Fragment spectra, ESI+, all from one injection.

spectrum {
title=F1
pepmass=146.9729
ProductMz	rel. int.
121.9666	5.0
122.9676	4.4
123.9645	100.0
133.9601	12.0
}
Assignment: Likely inorganic or metal-containing ion. Eluted at 406 s.

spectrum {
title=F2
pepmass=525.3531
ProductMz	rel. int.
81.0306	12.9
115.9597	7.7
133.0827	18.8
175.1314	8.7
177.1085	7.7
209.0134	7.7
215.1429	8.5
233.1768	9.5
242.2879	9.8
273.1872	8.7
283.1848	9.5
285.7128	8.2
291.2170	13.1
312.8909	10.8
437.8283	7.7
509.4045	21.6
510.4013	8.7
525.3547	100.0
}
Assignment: Best ion formula, uncertain: C31H50NaO5+. This ion alone may not settle the call. Eluted at 408 s.

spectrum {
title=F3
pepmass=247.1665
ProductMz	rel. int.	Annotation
117.0942	4.5
119.9340	8.2
124.0862	100.0	C6H10N3+
139.1146	6.1
165.1150	8.4
200.1287	9.2
}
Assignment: Best ion formula, uncertain: C12H19N6+. A better scan would help confirm this. Eluted at 413 s.

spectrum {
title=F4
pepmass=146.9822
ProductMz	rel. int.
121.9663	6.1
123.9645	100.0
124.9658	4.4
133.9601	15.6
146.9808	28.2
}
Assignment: Likely inorganic or metal-containing ion. Eluted at 415 s.

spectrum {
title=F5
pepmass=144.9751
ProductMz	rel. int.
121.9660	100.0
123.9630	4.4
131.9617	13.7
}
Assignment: Likely inorganic or metal-containing ion. Eluted at 417 s.

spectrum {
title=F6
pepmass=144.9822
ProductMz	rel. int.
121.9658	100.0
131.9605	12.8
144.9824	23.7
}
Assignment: Likely inorganic or metal-containing ion. Eluted at 418 s.

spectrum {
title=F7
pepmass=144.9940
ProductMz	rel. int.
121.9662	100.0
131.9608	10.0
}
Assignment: Likely inorganic or metal-containing ion. Eluted at 425 s.

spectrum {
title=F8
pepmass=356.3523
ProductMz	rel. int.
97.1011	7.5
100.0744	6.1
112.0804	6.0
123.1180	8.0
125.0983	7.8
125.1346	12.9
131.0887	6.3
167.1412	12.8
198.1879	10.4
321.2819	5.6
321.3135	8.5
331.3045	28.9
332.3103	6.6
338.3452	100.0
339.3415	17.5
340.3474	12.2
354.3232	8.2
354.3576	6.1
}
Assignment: The ion is C22H46NO2+. Eluted at 427 s.

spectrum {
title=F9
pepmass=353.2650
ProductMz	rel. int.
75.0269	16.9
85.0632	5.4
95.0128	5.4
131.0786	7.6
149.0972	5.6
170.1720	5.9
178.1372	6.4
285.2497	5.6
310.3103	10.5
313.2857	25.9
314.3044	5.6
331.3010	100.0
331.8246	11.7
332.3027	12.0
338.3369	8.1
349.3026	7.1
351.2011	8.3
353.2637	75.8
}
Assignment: The ion is C19H38NaO4+. This ion alone may not settle the call. Much of the strong signal is not assigned to this ion. Eluted at 429 s.

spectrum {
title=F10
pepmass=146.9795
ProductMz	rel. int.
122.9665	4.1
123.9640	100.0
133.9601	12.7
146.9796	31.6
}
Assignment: Likely inorganic or metal-containing ion. Eluted at 432 s.

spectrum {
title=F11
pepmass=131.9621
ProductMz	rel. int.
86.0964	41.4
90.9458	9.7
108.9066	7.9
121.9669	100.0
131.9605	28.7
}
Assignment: Likely inorganic or metal-containing ion. A better scan would help confirm this. Eluted at 432 s.

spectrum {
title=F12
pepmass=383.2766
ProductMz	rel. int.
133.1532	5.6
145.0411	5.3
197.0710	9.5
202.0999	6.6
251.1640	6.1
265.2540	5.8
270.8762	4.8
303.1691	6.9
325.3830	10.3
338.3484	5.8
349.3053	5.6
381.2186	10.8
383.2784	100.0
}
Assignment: Best ion formula, uncertain: C22H39O5+. A better scan would help confirm this. Eluted at 450 s.

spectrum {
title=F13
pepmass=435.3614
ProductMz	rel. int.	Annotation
98.9850	100.0	H4O4P+
133.0841	8.8
138.9553	9.1
157.9948	7.3
172.9881	12.6
228.9963	6.3
231.0018	5.0
328.8115	6.0
381.1615	11.0
389.2981	5.4
393.7873	5.0
433.3612	5.4
435.3599	13.2	precursor
}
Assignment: [M+H]+ of C24H51O4P; best candidate, uncertain: Tris(2-ethylhexyl)phosphate, CCCCC(CC)COP(=O)(OCC(CC)CCCC)OCC(CC)CCCC. A better scan would help confirm this. Eluted at 450 s.
Possible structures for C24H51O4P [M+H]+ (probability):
  Tris(2-ethylhexyl)phosphate, CCCCC(CC)COP(=O)(OCC(CC)CCCC)OCC(CC)CCCC: 0.52
  trioctyl phosphate, CCCCCCCCOP(=O)(OCCCCCCCC)OCCCCCCCC: 0.03
  didodecyl hydrogen phosphate, CCCCCCCCCCCCOP(=O)(O)OCCCCCCCCCCCC: 0.03
  none of these: 0.42

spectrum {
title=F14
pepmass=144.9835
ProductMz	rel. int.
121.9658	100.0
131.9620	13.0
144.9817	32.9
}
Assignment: Best ion formula, uncertain: C5H2N2NaS+. A better scan would help confirm this. Much of the strong signal is not assigned to this ion. Eluted at 451 s.

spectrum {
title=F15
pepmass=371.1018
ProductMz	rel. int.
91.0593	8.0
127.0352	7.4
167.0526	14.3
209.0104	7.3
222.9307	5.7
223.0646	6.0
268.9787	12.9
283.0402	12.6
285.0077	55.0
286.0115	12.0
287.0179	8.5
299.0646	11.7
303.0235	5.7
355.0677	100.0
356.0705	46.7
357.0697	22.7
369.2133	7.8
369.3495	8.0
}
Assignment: Likely siloxane background ion. Eluted at 457 s.

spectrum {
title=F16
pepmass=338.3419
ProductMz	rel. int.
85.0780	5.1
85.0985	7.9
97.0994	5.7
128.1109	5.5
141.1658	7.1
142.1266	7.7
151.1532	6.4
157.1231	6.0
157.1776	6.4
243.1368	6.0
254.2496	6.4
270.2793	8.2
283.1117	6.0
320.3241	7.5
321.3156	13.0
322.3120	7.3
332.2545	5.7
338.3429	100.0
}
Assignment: The ion is C22H44NO+. Eluted at 461 s.

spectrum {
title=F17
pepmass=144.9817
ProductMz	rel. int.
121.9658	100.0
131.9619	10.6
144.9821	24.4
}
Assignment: Likely inorganic or metal-containing ion. Eluted at 465 s.

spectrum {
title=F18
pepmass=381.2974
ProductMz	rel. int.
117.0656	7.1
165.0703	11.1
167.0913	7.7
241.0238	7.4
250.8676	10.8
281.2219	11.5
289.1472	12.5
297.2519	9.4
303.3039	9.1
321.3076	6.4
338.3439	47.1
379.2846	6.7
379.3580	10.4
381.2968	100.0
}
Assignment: Best ion formula, uncertain: C23H41O4+. A better scan would help confirm this. Eluted at 468 s.

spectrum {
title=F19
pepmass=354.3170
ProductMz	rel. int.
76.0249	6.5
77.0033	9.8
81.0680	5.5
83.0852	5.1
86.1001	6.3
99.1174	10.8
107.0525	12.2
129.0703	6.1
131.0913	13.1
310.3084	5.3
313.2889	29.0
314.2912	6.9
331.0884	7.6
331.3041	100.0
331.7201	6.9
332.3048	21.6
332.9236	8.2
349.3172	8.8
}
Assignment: Formula: undetermined. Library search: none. Eluted at 470 s.

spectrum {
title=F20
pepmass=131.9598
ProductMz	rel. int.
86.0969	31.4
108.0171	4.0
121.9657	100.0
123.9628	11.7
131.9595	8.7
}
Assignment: Likely inorganic or metal-containing ion. A better scan would help confirm this. Eluted at 474 s.

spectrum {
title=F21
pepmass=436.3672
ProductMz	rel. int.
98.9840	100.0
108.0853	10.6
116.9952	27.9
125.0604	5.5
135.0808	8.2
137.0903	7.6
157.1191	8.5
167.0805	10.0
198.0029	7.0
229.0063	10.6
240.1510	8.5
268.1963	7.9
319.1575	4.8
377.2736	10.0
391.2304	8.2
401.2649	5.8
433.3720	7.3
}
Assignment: Formula: undetermined. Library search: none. Eluted at 474 s.

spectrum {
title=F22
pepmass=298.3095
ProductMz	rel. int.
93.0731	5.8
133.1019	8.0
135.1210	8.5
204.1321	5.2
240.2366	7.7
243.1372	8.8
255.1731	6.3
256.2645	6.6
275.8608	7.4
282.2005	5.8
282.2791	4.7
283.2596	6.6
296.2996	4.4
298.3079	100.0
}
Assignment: The ion is C19H40NO+. A better scan would help confirm this. Eluted at 475 s.

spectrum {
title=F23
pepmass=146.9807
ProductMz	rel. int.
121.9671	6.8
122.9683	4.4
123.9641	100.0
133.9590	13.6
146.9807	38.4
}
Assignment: Likely inorganic or metal-containing ion. Eluted at 476 s.

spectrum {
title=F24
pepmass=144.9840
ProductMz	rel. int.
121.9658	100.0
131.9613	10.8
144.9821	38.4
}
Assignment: Best ion formula, uncertain: C5H2N2NaS+. A better scan would help confirm this. Much of the strong signal is not assigned to this ion. Eluted at 484 s.

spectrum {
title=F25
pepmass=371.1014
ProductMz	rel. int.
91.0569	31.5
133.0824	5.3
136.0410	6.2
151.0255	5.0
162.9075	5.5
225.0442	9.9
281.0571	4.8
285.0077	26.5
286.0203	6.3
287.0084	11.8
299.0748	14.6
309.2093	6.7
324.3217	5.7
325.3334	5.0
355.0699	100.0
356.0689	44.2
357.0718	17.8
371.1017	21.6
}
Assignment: Likely siloxane background ion. Eluted at 488 s.

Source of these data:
Instrument: maXis
Study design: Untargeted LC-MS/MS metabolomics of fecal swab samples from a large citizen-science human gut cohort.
Sample metadata: run type: blank
Data set: AmericanGut3K dataset
